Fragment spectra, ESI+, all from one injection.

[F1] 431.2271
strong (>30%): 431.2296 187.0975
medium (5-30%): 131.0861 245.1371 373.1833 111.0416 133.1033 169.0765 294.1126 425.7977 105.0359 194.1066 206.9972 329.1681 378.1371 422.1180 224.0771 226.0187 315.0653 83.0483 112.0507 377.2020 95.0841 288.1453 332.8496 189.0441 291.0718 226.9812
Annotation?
Ion formula probably C21H35O9+. This scan alone may not settle the call. Elutes at 256 s.

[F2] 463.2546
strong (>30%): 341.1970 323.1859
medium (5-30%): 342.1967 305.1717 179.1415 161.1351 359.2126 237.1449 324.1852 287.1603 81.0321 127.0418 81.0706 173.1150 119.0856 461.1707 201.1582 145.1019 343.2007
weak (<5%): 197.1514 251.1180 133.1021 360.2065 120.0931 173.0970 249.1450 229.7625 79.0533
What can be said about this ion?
Small ions: 145.1019 C11H13+, 119.0856 C9H11+, 81.0706 C6H9+. Elutes at 262 s.

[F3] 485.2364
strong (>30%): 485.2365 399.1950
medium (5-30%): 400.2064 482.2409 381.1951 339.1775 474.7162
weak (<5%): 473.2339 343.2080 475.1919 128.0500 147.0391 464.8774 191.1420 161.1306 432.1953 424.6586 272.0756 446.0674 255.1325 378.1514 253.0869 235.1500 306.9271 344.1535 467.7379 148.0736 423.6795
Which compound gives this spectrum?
Mass differences fit C6H10O4 to 339.1775. Small ions: 128.0500 C9H6N+. Elutes at 262 s.

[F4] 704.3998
strong (>30%): 704.3960 [precursor]
medium (5-30%): 686.3844 [C34H52N7O8+ (loss of H2O)] 221.1263 318.1797 [C17H24N3O3+] 573.3035 306.1467 546.2932 277.1515 [C10H21N4O5+] 199.1800 [C11H23N2O+] 668.3704 [C34H50N7O7+ (loss of 2 H2O)] 249.1214 401.2162 391.2254 419.2254 684.3519 175.1077 [C7H15N2O3+] 689.2141 591.3137 173.0947 676.4030 [C33H54N7O8+ (loss of CO)] 256.1325 [C16H18NO2+] 563.3205 687.3849 403.1998 [C20H27N4O5+] 462.2673 242.1502 [C11H20N3O3+] 484.2519 215.1158
Annotation?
Ion C34H54N7O9+, likely [M+H]+ of C34H53N7O9; structure open. This scan alone may not settle the call. Elutes at 265 s.

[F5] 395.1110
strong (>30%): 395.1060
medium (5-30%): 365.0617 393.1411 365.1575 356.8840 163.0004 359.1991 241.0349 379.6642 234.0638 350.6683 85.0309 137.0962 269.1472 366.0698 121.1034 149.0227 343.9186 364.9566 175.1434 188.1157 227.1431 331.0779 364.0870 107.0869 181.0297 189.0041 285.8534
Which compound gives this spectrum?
Ion formula probably C20H20NaO7+. This scan alone may not settle the call. Elutes at 272 s.

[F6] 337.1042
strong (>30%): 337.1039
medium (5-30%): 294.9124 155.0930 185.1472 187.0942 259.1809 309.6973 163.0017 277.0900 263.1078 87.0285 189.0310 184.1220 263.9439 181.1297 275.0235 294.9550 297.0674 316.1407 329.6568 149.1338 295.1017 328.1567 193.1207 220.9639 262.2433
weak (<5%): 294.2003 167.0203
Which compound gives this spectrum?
The ion is C18H18NaO5+. Another ion of the same compound would help confirm this. Elutes at 272 s.

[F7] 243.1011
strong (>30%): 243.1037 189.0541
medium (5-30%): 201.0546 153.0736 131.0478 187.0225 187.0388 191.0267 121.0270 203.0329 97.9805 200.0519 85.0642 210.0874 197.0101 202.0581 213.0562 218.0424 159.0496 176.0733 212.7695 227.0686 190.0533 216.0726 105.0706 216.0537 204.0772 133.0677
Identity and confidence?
Ranked ion formulas (unconfirmed): C15H15O3+ 0.75. If C15H15O3+: assigned ions: 227.0686 C14H11O3+, 213.0562 C13H9O3+, 201.0546 C12H9O3+, 189.0541 C11H9O3+, 187.0388 C11H7O3+, 131.0478 C9H7O+, 121.0270 C7H5O2+, 105.0706 C8H9+, 85.0642 C5H9O+. Mass differences fit C3H6 to 201.0546, C4H8 to 187.0388. Elutes at 272 s.

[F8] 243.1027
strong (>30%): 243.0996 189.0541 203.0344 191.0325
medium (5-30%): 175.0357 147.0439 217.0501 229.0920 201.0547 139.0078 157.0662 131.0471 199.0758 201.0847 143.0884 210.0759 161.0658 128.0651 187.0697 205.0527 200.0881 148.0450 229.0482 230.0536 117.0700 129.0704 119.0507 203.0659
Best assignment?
Ion formula probably C15H15O3+. Elutes at 273 s.

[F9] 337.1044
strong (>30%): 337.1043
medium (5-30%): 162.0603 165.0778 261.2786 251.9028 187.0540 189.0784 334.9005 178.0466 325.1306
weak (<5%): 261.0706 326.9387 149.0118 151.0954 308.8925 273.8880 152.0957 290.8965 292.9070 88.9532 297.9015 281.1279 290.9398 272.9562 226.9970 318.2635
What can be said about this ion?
Ion formula probably C18H18NaO5+. Another ion of the same compound would help confirm this. Elutes at 273 s.

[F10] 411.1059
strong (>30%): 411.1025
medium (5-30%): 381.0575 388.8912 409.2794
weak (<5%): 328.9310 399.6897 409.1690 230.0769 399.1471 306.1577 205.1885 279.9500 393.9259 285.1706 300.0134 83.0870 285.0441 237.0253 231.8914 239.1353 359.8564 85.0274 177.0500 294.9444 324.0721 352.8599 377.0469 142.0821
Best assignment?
Ion formula probably C20H20NaO8+. Elutes at 274 s.

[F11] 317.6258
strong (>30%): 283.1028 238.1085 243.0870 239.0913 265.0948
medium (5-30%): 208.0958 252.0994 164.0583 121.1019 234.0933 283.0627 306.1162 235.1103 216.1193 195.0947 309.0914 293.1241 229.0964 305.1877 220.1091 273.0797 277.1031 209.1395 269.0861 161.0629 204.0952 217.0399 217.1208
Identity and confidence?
No annotation. Elutes at 277 s.

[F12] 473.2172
strong (>30%): 473.2166 [precursor]
medium (5-30%): 413.1952 [C24H29O6+ (loss of C2H4O2)] 161.0601 [C10H9O2+] 369.2013 427.2097 [C25H31O6+ (loss of CH2O2)] 411.2249 205.0513 367.1902 [C23H27O4+] 455.2091 [C26H31O7+ (loss of H2O)] 243.1026 [C15H15O3+] 395.1884 437.1999 349.1765 [C23H25O3+] 456.2069
weak (<5%): 351.1975 [C23H27O3+] 159.0835 429.2255 [C25H33O6+ (loss of CO2)] 339.1937 [C22H27O3+] 419.1856 [C26H27O5+ (loss of 3 H2O)] 455.2463 163.1165 342.2275 377.1778 135.1199 370.2064 267.1776 133.0660 [C9H9O+] 201.0594 [C5H13O8+]
What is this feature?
Ion formula probably C26H33O8+. Elutes at 279 s.

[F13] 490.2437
strong (>30%): 473.2148 [C26H33O8+ (loss of NH3)] 455.2054 [C26H31O7+ (loss of H2O + NH3)] 474.2271 369.2038 [C23H29O4+] 163.0747 [C10H11O2+] 429.2321
medium (5-30%): 307.1641 248.1239 289.1689 409.1924 301.0724 [C16H13O6+] 259.0981 231.0513 [C9H11O7+] 187.1053 239.0301 213.0932 263.1510 243.1035 245.0797 [C14H13O4+] 201.1361 413.1944 [C24H29O6+ (loss of C2H7NO2)] 437.1800 155.1022 265.1122 333.1937 337.0952 401.2209 427.2071 [C25H31O6+ (loss of CH5NO2)]
What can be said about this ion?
Ion formula probably C26H36NO8+. This scan alone may not settle the call. Elutes at 279 s.

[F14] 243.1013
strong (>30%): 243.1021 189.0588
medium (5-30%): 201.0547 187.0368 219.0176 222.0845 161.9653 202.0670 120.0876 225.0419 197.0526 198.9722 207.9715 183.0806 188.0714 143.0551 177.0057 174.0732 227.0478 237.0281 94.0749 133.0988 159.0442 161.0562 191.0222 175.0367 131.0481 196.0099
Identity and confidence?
Ion formula probably C15H15O3+. Elutes at 279 s.

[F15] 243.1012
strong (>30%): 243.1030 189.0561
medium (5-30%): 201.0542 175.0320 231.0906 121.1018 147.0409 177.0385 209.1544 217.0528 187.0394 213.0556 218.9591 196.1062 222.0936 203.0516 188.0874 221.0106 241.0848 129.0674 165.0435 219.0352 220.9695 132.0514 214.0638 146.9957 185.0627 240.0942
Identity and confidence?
Ion formula probably C15H15O3+. Elutes at 280 s.

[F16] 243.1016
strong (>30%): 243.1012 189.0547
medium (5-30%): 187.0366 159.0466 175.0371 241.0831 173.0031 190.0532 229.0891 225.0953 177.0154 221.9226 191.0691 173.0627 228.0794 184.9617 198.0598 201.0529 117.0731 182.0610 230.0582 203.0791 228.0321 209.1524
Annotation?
The ion is C15H15O3+. Elutes at 281 s.

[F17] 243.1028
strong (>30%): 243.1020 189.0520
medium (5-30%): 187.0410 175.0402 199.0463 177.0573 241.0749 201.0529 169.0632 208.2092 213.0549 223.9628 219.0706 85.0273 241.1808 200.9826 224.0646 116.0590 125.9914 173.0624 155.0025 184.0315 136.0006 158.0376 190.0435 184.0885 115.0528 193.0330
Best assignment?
Ion formula probably C15H15O3+. Elutes at 283 s.

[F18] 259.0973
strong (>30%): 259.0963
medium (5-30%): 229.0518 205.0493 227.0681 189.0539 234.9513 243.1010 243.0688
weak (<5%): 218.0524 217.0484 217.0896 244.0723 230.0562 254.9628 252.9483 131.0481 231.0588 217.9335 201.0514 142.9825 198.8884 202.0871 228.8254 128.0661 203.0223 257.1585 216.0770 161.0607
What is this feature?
Ion C15H15O4+, likely [M+H]+ of C15H14O4; structure open. Elutes at 285 s.

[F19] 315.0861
strong (>30%): 315.0863 [precursor] 254.0576
medium (5-30%): 149.0588 [C9H9O2+] 282.0497 300.0642 270.0544 169.0644 [C12H9O+] 153.0708 [C12H9+] 226.0654 271.0587 [C15H11O5+ (loss of C2H4O)] 282.0821 255.0612
weak (<5%): 136.0156 257.0424 [C14H9O5+ (loss of C3H6O)] 283.0655 285.0397 [C15H9O6+ (loss of C2H6)] 186.0914 294.1011 303.1646 245.0774 313.1018 313.1980 119.0512 170.0719 215.0902 301.1192 243.1023 [C15H15O3+ (loss of C2O3)] 266.9062
Annotation?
Ion C17H15O6+, likely [M+H]+ of C17H14O6; structure open. Elutes at 286 s.

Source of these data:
Sample origin: Citrus sinensis
MS platform: maXis 4G
Preparation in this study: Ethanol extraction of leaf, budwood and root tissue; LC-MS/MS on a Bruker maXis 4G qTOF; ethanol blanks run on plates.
Sample metadata: material: Budwood; disease rating: 3; genotype: rootstock Swingle; strain: Valencia scion; extract: ethanol; setting: orchard grove
Title: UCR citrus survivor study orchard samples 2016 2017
